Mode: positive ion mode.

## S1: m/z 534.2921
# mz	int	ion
86.098	653	C5H12N+
181.101	657	C14H13+
211.111	744	C15H15O+
211.142	778
213.123	10000	C10H17N2O3+
214.124	545
326.207	1726	C16H28N3O4+
419.228	528	C21H31N4O5+
487.207	628
534.289	3738	C26H40N5O7+ precursor
-> Likely formula C26H39N5O7 ([M+H]+, ion C26H40N5O7+). Class: Polypeptides. Estimated probability 0.81. RT = 2.7 min

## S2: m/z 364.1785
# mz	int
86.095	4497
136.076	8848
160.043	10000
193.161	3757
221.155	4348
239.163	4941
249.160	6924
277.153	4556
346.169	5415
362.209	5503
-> Losses from the precursor: H2O to 346.169. Small ions: 86.095 C5H12N+. Possible markers: 86.095 (leucine or isoleucine immonium). RT = 3.0 min

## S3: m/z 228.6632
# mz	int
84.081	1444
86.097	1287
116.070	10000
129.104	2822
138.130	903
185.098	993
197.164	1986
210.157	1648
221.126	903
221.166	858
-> No annotation. RT = 2.9 min

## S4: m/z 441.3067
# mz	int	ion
86.096	792	C5H12N+
116.070	1093	C5H10NO2+
185.165	811	C10H21N2O+
195.150	1554	C11H19N2O+
213.162	1246	C16H21+
229.155	1588	C11H21N2O3+
230.112	693	C9H16N3O4+
298.250	884
326.246	2683
441.308	10000	C22H41N4O5+ precursor
-> Ion formula probably C22H41N4O5+. Estimated probability 0.65. RT = 2.8 min

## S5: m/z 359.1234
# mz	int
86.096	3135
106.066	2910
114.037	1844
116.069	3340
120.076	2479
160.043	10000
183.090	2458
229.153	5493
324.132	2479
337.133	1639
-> Losses from the precursor: C6H8O6 to 183.090. Small ions: 106.066 C7H8N+, 86.096 C5H12N+. Possible markers: 86.096 (leucine or isoleucine immonium). RT = 3.0 min

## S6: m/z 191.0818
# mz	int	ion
104.021	840
104.045	840
105.033	712	C7H5O+
107.071	712
113.035	840	C4H5N2O2+
118.066	1553	C8H8N+
134.067	1705
146.060	2367	C9H8NO+
149.071	992	C8H9N2O+
191.081	10000	C10H11N2O2+ precursor
-> Likely formula C10H10N2O2 ([M+H]+, ion C10H11N2O2+). Estimated probability 0.73. RT = 2.8 min

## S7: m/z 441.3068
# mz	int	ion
86.097	1782	C5H12N+
116.070	1467	C5H10NO2+
195.150	1149	C11H19N2O+
213.159	875	C11H21N2O2+
229.156	2335
249.161	786
298.249	1613	C16H32N3O2+
326.245	1919	C17H32N3O3+
439.290	867
441.307	10000	C22H41N4O5+ precursor
-> Likely formula C22H40N4O5 ([M+H]+, ion C22H41N4O5+). Estimated probability 0.89. RT = 2.9 min

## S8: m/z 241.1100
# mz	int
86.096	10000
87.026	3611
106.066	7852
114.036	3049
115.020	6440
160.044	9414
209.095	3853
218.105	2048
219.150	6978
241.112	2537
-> Small ions: 86.096 C5H12N+. Possible markers: 86.096 (leucine or isoleucine immonium). RT = 3.1 min

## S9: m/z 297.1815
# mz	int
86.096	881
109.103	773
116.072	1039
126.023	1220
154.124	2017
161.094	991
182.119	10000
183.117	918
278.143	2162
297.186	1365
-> Ion formula probably C15H25N2O4+. A better scan would help confirm this. Much of the strong signal is not assigned to this ion. RT = 3.0 min

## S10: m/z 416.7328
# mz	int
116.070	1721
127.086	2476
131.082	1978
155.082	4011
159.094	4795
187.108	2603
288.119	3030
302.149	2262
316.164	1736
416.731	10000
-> Small ions: 116.070 C5H10NO2+. RT = 2.9 min

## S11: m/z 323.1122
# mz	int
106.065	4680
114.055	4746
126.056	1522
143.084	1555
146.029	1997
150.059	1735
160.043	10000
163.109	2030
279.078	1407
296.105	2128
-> Small ions: 114.055 C5H8NO2+. RT = 3.1 min

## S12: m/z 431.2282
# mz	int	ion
86.095	1682	C5H12N+
116.072	3000	C5H10NO2+
120.079	3516	C8H10N+
141.102	2939	C7H13N2O+
169.099	7017
203.082	1606	C11H11N2O2+
263.137	2712
316.165	6108	C17H22N3O3+
429.137	1697
431.224	10000	C22H31N4O5+ precursor
-> Ion formula probably C22H31N4O5+. A better scan would help confirm this. Estimated probability 0.86. RT = 2.9 min

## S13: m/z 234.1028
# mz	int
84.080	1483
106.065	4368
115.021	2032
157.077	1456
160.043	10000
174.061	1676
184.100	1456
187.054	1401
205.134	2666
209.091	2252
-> Unassigned. RT = 2.8 min

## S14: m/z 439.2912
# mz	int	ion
86.095	1711	C5H12N+
126.054	1670
160.044	2041
183.150	2681	C10H19N2O+
211.144	3320	C11H19N2O2+
229.155	5342	C11H21N2O3+
324.225	1732	C17H30N3O3+
326.207	5122	C16H28N3O4+
437.274	2463
439.290	10000	C22H39N4O5+ precursor
-> Likely formula C22H38N4O5 ([M+H]+, ion C22H39N4O5+). A better scan would help confirm this. Estimated probability 0.82. RT = 3.1 min

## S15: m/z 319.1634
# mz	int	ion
86.095	946	C5H12N+
102.057	635	C4H8NO2+
114.039	623
159.094	671
187.110	1066	C13H15O+
204.098	1282
222.111	5195	C12H16NO3+
237.132	754
317.275	671
319.161	10000	C17H23N2O4+ precursor
-> Ion formula probably C17H23N2O4+. A better scan would help confirm this. Estimated probability 0.53. RT = 3.0 min

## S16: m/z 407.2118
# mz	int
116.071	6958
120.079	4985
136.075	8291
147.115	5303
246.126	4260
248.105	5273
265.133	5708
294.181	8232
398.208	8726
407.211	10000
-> Small ions: 116.071 C5H10NO2+. RT = 2.7 min

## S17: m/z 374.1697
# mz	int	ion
86.096	1711	C5H12N+
116.070	10000	C5H10NO2+
120.079	2485
160.043	1904
161.098	1265
231.112	1666	C13H15N2O2+
257.099	1190
372.095	2098
372.235	1190
374.168	1414	C19H24N3O5+ precursor
-> Likely formula C19H23N3O5 ([M+H]+, ion C19H24N3O5+). A better scan would help confirm this. Estimated probability 0.78. RT = 3.0 min.
Ranked candidates for C19H23N3O5 [M+H]+: O=C1CCC(C(=O)NC(Cc2ccccc2)C(=O)N2CCCC2C(=O)O)N1 (0.14) | C=C(NC(C)=O)C(=O)NC(Cc1ccccc1)C(=O)N1CCCC1C(=O)O (in silico) (0.03) | O=C(NC(Cc1ccc(O)cc1)C(=O)N1CCCC1C(=O)O)C1C=CCN1 (in silico) (0.03) | something else (0.80)

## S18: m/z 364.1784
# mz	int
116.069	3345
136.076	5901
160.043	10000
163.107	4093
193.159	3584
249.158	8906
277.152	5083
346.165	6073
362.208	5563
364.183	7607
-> Losses from the precursor: H2O to 346.165. Small ions: 116.069 C5H10NO2+. RT = 3.0 min

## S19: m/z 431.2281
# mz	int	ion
116.071	2030	C5H10NO2+
120.081	2010	C8H10N+
141.103	3257	C7H13N2O+
157.077	1085	C10H9N2+
169.097	5117	C8H13N2O2+
203.081	1729	C11H11N2O2+
316.164	4995	C17H22N3O3+
329.108	1065
429.167	1146
431.229	10000	C22H31N4O5+ precursor
-> Ion formula probably C22H31N4O5+. A better scan would help confirm this. Estimated probability 0.79. RT = 2.9 min

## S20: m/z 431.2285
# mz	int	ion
86.096	1549	C5H12N+
116.070	1785	C5H10NO2+
120.081	4202	C8H10N+
160.049	1920
169.097	5537	C8H13N2O2+
245.129	2466	C14H17N2O2+
263.138	1821	C14H19N2O3+
316.164	2776	C17H22N3O3+
317.167	1735	C21H21N2O+
431.228	10000	C22H31N4O5+ precursor
-> Ion formula probably C22H31N4O5+. A better scan would help confirm this. Estimated probability 0.80. RT = 2.9 min

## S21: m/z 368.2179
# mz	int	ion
116.070	4075	C5H10NO2+
140.070	6763	C7H10NO2+
141.076	1786
160.044	6704
225.164	2142	C17H21+
253.155	10000	C13H21N2O3+
255.209	2122
313.217	1765
323.110	2374
368.216	1702	C18H30N3O5+ precursor
-> Ion formula probably C18H30N3O5+. Estimated probability 0.63. RT = 2.9 min

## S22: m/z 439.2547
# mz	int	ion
86.098	4080	C5H12N+
116.071	10000	C5H10NO2+
147.045	3110	C9H7O2+
209.128	3435	C11H17N2O2+
211.142	5112
215.143	4163	C15H19O+
322.215	6465
326.248	3152
437.274	8667
439.252	2869	C21H35N4O6+ precursor
-> Ion formula probably C21H35N4O6+. A better scan would help confirm this. Estimated probability 0.72. RT = 3.0 min

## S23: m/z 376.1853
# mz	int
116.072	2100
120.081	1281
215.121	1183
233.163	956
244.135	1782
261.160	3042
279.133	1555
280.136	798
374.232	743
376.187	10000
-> Small ions: 116.072 C5H10NO2+. Candidate ion formulas, none certain: C19H26N3O5+, score 0.21. RT = 2.8 min

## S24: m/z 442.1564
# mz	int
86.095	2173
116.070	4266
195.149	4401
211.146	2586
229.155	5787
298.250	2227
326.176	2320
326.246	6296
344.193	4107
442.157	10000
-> Small ions: 116.070 C5H10NO2+, 86.095 C5H12N+. Possible markers: 86.095 (leucine or isoleucine immonium). RT = 2.9 min

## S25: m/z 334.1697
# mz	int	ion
86.097	3384	C5H12N+
116.071	2086	C5H10NO2+
133.032	3135	C5H9O2S+
160.043	1381	C6H10NO2S+
161.091	1367
222.151	3123	C10H24NO2S+
240.162	6714	C13H22NO3+
288.163	3936	C14H26NO3S+
332.204	1685
334.168	10000	C15H28NO5S+ precursor
-> Likely formula C15H27NO5S ([M+H]+, ion C15H28NO5S+). Class: Carboxylic acids and derivatives. A better scan would help confirm this. Estimated probability 0.81. RT = 2.8 min.
Ranked candidates for C15H27NO5S [M+H]+: CSCCC(NC(=O)CCCCCCCCC(=O)O)C(=O)O (in silico) (0.12) | something else (0.88)

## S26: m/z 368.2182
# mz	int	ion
112.076	2595	C6H10NO+
116.071	2700	C5H10NO2+
120.081	1715	C8H10N+
140.071	10000	C7H10NO2+
158.095	1417	C11H12N+
160.042	4080
225.159	3850	C12H21N2O2+
253.155	9136	C13H21N2O3+
355.177	2864
366.189	1619
-> Likely formula C18H29N3O5 ([M+H]+, ion C18H30N3O5+). A better scan would help confirm this. Estimated probability 0.73. RT = 2.9 min.
Ranked candidates for C18H29N3O5 [M+H]+: CCC(C)C(NC(=O)C1CCCN1C(C)=O)C(=O)N1CCCC1C(=O)O (in silico) (0.06) | CC(=O)N1CCCC1C(=O)NC(CC(C)C)C(=O)N1CCCC1C(=O)O (in silico) (0.04) | something else (0.90)

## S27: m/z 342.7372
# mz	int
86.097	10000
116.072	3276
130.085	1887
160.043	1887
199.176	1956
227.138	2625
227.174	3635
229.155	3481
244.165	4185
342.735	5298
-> Small ions: 116.072 C5H10NO2+, 86.097 C5H12N+. Possible markers: 86.097 (leucine or isoleucine immonium). RT = 2.7 min

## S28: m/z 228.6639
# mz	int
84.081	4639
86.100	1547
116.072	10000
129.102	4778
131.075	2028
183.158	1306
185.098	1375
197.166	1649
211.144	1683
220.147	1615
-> Unknown. RT = 3.0 min

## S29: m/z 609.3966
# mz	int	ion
181.134	1373	C10H17N2O+
199.144	1333	C10H19N2O2+
213.125	4600	C10H17N2O3+
298.213	1471	C15H28N3O3+
369.289	959
397.281	2008
567.792	1117
568.293	994
607.380	1302
609.395	10000	C30H53N6O7+ precursor
-> Likely formula C30H52N6O7 ([M+H]+, ion C30H53N6O7+). Estimated probability 0.79. RT = 2.7 min

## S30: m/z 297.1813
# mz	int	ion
116.071	961	C5H10NO2+
126.025	555
147.119	677
154.123	4033	C9H16NO+
182.117	10000	C10H16NO2+
183.124	1610
271.127	1177
278.144	1110
279.152	717
297.184	1501	C15H25N2O4+ precursor
-> Ion formula probably C15H25N2O4+. Estimated probability 0.52. RT = 3.0 min

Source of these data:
Organism: Mus musculus
Acquired on: maXis
Preparation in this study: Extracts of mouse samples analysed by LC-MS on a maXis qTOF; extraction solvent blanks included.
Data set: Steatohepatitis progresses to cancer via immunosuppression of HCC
